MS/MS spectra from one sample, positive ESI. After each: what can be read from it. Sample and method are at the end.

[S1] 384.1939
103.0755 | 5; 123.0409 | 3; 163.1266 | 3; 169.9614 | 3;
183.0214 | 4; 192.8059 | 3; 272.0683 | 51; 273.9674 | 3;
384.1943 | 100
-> [M+Na]+ of C24H27NO2; best candidate, uncertain: Octocrylene, CCCCC(CC)COC(=O)C(C#N)=C(c1ccccc1)c1ccccc1. (p = 0.66). Retention 1202 s.
Fragment ions: 384.1943 precursor; 272.0683 C16H11NNaO2+ loss of C8H16; 123.0409 C5H8NaO2+; 103.0755 C5H11O2+
Structure candidates for C24H27NO2 [M+Na]+, most likely first: Octocrylene, CCCCC(CC)COC(=O)C(C#N)=C(c1ccccc1)c1ccccc1, p=0.66; not listed, p=0.34

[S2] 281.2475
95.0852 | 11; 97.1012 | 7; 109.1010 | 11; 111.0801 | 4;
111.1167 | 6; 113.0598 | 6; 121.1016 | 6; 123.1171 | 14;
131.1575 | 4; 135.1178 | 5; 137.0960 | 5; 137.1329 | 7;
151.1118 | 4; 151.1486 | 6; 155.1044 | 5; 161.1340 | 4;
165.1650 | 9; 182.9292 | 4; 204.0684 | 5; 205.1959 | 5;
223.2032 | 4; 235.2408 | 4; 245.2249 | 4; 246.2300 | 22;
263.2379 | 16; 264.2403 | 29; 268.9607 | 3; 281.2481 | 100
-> Ion formula C18H33O2+; adduct and structure open. (p = 0.99). Retention 1208 s.
Fragment ions: 281.2481 precursor; 263.2379 C18H31O+ loss of H2O; 235.2408 C17H31+ loss of CH2O2; 205.1959 C15H25+ loss of C3H8O2; 151.1486 C11H19+ loss of C7H14O2; 151.1118 C10H15O+ loss of C8H18O; 137.1329 C10H17+ loss of C8H16O2; 137.0960 C9H13O+ loss of C9H20O; 135.1178 C10H15+ loss of C8H18O2; 123.1171 C9H15+ loss of C9H18O2; 121.1016 C9H13+ loss of C9H20O2; 113.0598 C6H9O2+ loss of C12H24; 111.1167 C8H15+ loss of C10H18O2; 111.0801 C7H11O+ loss of C11H22O; 109.1010 C8H13+ loss of C10H20O2; 97.1012 C7H13+ loss of C11H20O2; 95.0852 C7H11+ loss of C11H22O2

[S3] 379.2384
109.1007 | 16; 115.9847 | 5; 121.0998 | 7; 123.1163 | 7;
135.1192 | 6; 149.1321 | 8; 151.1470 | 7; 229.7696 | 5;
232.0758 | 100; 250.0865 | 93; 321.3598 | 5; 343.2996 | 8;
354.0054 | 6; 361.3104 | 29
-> Ion formula C24H31N2O2+; adduct and structure open. A better scan would help confirm this. Retention 1211 s.

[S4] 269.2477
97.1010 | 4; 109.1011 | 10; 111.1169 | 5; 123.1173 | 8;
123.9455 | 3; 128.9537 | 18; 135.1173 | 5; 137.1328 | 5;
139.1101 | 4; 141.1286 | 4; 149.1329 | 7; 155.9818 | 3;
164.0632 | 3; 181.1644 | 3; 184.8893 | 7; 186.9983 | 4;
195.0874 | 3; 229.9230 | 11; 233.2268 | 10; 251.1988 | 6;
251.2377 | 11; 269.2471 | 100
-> C17H33O2+; most likely C17H32O2 as [M+H]+. No structure assigned. Retention 1220 s.

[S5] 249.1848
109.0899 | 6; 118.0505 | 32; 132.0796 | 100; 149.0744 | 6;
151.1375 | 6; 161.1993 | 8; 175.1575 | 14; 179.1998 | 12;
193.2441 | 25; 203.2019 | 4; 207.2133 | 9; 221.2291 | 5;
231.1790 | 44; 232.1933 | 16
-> Ion formula C16H25O2+; adduct and structure open. A better scan would help confirm this. Some main peaks are unassigned, so the spectrum may be mixed. Retention 1225 s.

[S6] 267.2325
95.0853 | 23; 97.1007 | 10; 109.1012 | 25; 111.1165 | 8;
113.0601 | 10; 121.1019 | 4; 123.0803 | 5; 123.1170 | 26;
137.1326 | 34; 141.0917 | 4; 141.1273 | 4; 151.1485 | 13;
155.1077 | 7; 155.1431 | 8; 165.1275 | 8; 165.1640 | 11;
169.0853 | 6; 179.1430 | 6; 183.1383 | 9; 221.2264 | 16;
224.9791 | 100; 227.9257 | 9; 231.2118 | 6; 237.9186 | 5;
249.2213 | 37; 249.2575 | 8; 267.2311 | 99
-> Ion formula C17H31O2+; adduct and structure open. (p = 1.00). Retention 1232 s.
Fragment ions: 267.2311 precursor; 249.2213 C17H29O+ loss of H2O; 231.2118 C17H27+ loss of 2 H2O; 221.2264 C16H29+ loss of CH2O2; 183.1383 C11H19O2+ loss of C6H12; 179.1430 C12H19O+ loss of C5H12O; 165.1640 C12H21+ loss of C5H10O2; 165.1275 C11H17O+ loss of C6H14O; 155.1431 C10H19O+ loss of C7H12O; 151.1485 C11H19+ loss of C6H12O2; 141.1273 C9H17O+ loss of C8H14O; 141.0917 C8H13O2+ loss of C9H18; 137.1326 C10H17+ loss of C7H14O2; 123.1170 C9H15+ loss of C8H16O2; 123.0803 C8H11O+ loss of C9H20O; 121.1019 C9H13+ loss of C8H18O2; 113.0601 C6H9O2+ loss of C11H22; 111.1165 C8H15+ loss of C9H16O2; 109.1012 C8H13+ loss of C9H18O2; 97.1007 C7H13+ loss of C10H18O2; 95.0853 C7H11+ loss of C10H20O2
Structure candidates for C17H30O2 [M+H]+, most likely first: 4-dodecyl-2-methyl-2H-furan-5-one, CCCCCCCCCCCCC1=CC(C)OC1=O, p=0.21; Capensifuranone, CCCC(C)CC(C)CC(C)C1OC(=O)C(C)=C1C, p=0.07; 2-heptyl-4-hexyl-2H-furan-5-one, CCCCCCCC1C=C(CCCCCC)C(=O)O1, p=0.06; not listed, p=0.66

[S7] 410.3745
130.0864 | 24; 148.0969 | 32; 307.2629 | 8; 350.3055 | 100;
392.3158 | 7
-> Fragments with one fitting formula: 148.0969 C6H14NO3+, 130.0864 C6H12NO2+. No confident formula. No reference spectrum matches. Retention 1241 s.

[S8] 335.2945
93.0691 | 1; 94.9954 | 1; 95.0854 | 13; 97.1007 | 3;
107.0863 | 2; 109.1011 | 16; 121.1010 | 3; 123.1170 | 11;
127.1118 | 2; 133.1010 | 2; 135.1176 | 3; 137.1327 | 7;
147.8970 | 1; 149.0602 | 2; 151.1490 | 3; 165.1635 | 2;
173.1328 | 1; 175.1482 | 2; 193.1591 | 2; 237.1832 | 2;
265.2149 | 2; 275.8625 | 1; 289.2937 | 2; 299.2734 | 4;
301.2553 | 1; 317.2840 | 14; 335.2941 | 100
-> C22H39O2+; most likely C22H38O2 as [M+H]+. No structure assigned. Class: Fatty Acyls. (p = 0.82). Retention 1248 s.
Fragment ions: 335.2941 precursor; 317.2840 C22H37O+ loss of H2O; 299.2734 C22H35+ loss of 2 H2O; 265.2149 C17H29O2+ loss of C5H10; 193.1591 C13H21O+ loss of C9H18O; 175.1482 C13H19+ loss of C9H20O2; 173.1328 C13H17+ loss of C9H22O2; 165.1635 C12H21+ loss of C10H18O2; 151.1490 C11H19+ loss of C11H20O2; 137.1327 C10H17+ loss of C12H22O2; 135.1176 C10H15+; 133.1010 C10H13+; 127.1118 C8H15O+; 123.1170 C9H15+; 121.1010 C9H13+; 109.1011 C8H13+; 107.0863 C8H11+; 97.1007 C7H13+; 95.0854 C7H11+; 93.0691 C7H9+

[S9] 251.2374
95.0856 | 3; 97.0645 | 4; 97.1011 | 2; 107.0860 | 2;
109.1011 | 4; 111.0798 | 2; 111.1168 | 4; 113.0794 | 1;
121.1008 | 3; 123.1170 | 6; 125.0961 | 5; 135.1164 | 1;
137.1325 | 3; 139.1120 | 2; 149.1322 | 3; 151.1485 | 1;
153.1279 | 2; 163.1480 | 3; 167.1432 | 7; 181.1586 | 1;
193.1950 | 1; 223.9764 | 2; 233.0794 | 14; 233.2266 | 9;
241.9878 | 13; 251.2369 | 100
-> Ion formula C17H31O+; adduct and structure open. (p = 0.99). Retention 1249 s.
Fragment ions: 251.2369 precursor; 233.2266 C17H29+ loss of H2O; 193.1950 C14H25+ loss of C3H6O; 181.1586 C12H21O+ loss of C5H10; 167.1432 C11H19O+ loss of C6H12; 163.1480 C12H19+ loss of C5H12O; 153.1279 C10H17O+ loss of C7H14; 151.1485 C11H19+ loss of C6H12O; 149.1322 C11H17+ loss of C6H14O; 139.1120 C9H15O+ loss of C8H16; 137.1325 C10H17+ loss of C7H14O; 135.1164 C10H15+ loss of C7H16O; 125.0961 C8H13O+ loss of C9H18; 123.1170 C9H15+ loss of C8H16O; 121.1008 C9H13+ loss of C8H18O; 111.1168 C8H15+ loss of C9H16O; 111.0798 C7H11O+ loss of C10H20; 109.1011 C8H13+ loss of C9H18O; 107.0860 C8H11+ loss of C9H20O; 97.1011 C7H13+ loss of C10H18O; 97.0645 C6H9O+ loss of C11H22; 95.0856 C7H11+ loss of C10H20O

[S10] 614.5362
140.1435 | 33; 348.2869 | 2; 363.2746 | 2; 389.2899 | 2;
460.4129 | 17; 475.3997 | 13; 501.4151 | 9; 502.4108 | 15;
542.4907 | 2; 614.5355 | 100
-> Ion formula probably C36H72NO6+. A better scan would help confirm this. (p = 0.68). Retention 1252 s.
Fragment ions: 614.5355 precursor; 502.4108 C28H56NO6+ loss of C8H16; 501.4151 C29H57O6+ loss of C7H15N; 475.3997 C27H55O6+ loss of C9H17N; 389.2899 C21H41O6+; 363.2746 C19H39O6+

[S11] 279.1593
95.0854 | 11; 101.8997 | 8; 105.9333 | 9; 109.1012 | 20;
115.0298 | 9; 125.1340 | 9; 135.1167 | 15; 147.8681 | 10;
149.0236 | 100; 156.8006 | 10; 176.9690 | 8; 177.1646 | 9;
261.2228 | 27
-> C16H23O4+; most likely C16H22O4 as [M+H]+. No structure assigned. Class: Benzene and substituted derivatives. A better scan would help confirm this. (p = 0.93). Retention 1255 s.
Fragment ions: 177.1646 C13H21+ loss of C3H2O4; 149.0236 C8H5O3+ loss of C8H18O; 135.1167 C10H15+ loss of C6H8O4; 109.1012 C8H13+ loss of C8H10O4; 95.0854 C7H11+ loss of C9H12O4
Structure candidates for C16H22O4 [M+H]+, most likely first: Dibutyl phthalate, CCCCOC(=O)c1ccccc1C(=O)OCCCC, p=0.30; Diisobutyl phthalate, CC(C)COC(=O)c1ccccc1C(=O)OCC(C)C, p=0.05; not listed, p=0.65

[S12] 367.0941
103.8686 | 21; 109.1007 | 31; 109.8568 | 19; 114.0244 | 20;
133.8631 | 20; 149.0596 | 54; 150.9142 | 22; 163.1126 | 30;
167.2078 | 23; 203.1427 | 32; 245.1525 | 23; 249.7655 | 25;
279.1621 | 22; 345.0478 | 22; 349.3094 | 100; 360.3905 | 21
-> Fragments with one fitting formula: 163.1126 C11H15O+, 109.1007 C8H13+. No confident formula. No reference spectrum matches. Retention 1258 s.

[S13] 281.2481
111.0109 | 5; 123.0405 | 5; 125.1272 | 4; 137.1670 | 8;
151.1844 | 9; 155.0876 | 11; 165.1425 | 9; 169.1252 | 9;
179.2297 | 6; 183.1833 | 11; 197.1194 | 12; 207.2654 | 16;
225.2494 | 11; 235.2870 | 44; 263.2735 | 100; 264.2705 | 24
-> Ion formula C18H33O2+; adduct and structure open. A better scan would help confirm this. Some main peaks are unassigned, so the spectrum may be mixed. Retention 1267 s.

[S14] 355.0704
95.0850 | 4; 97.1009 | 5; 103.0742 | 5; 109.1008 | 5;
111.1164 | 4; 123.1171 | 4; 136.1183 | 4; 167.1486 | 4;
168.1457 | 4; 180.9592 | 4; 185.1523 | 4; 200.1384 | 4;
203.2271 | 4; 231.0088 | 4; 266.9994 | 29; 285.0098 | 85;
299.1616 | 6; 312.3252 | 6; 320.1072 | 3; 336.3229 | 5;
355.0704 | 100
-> Reads as siloxane background ion. A better scan would help confirm this. (p = 0.93). Retention 1280 s.

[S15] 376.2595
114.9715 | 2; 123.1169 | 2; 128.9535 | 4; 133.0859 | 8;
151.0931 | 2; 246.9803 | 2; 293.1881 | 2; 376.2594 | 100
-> C21H34N3O3+; most likely C21H33N3O3 as [M+H]+. No structure assigned. A better scan would help confirm this. (p = 0.79). Retention 1285 s.
Fragment ions: 376.2594 precursor; 293.1881 C19H23N3+•; 123.1169 C9H15+
Structure candidates for C21H33N3O3 [M+H]+, most likely first: CC(C)(C)C(=O)Nc1cc(NC(=O)C(C)(C)C)cc(NC(=O)C(C)(C)C)c1, p=0.36; CCC1C=CCCC2(CC3CCC4CC5(NC(=N2)N34)OC(C)CCC5O)O1, p=0.03; not listed, p=0.61

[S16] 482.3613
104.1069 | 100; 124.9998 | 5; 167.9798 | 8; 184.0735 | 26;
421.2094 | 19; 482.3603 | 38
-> Likely the lipid LPC O-16:0 (C24H52NO6P, [M+H]+). (p = 0.82). Retention 1315 s.
Fragment ions: 482.3603 precursor; 184.0735 C5H15NO4P+; 124.9998 C2H6O4P+; 104.1069 C5H14NO+

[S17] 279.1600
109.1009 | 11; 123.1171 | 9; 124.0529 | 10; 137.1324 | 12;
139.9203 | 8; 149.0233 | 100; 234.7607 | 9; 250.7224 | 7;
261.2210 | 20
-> C16H23O4+; most likely C16H22O4 as [M+H]+. No structure assigned. (p = 0.94). Retention 1319 s.
Fragment ions: 149.0233 C8H5O3+ loss of C8H18O; 137.1324 C10H17+ loss of C6H6O4; 123.1171 C9H15+ loss of C7H8O4; 109.1009 C8H13+ loss of C8H10O4
Structure candidates for C16H22O4 [M+H]+, most likely first: Dibutyl phthalate, CCCCOC(=O)c1ccccc1C(=O)OCCCC, p=0.30; Diisobutyl phthalate, CC(C)COC(=O)c1ccccc1C(=O)OCC(C)C, p=0.07; MEHP, CCCCC(CC)COC(=O)c1ccccc1C(=O)O, p=0.05; not listed, p=0.58

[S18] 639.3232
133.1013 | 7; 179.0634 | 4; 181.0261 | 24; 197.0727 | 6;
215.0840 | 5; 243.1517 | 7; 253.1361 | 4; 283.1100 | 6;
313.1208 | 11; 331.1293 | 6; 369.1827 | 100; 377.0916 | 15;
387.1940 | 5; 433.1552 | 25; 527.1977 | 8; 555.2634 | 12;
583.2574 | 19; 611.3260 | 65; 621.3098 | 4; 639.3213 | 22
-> Losses from the precursor: CO to 611.3260. Fragments with one fitting formula: 133.1013 C10H13+. No confident formula. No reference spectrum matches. Retention 1322 s.

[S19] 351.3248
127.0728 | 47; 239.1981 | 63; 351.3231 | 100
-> C19H39N6+; most likely C19H38N6 as [M+H]+. No structure assigned. (p = 0.80). Retention 1324 s.
Fragment ions: 351.3231 precursor; 239.1981 C11H23N6+ loss of C8H16
Structure candidates for C19H38N6 [M+H]+, most likely first: CC(C)(C)CC(C)(C)Nc1nc(N)nc(NC(C)(C)CC(C)(C)C)n1 (in silico), p=0.18; not listed, p=0.82

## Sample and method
Source: Homo sapiens
Instrument: LTQ Orbitrap Velos
Preparation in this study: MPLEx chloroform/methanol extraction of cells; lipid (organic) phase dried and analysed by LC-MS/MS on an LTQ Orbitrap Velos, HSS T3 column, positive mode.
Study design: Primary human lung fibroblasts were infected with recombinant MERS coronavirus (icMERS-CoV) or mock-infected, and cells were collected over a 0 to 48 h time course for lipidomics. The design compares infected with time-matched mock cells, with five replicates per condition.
Time: 36 h
Method: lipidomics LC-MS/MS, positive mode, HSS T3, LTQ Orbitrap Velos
Material: primary lung fibroblasts
Treatment: icMERS-CoV infection
Title: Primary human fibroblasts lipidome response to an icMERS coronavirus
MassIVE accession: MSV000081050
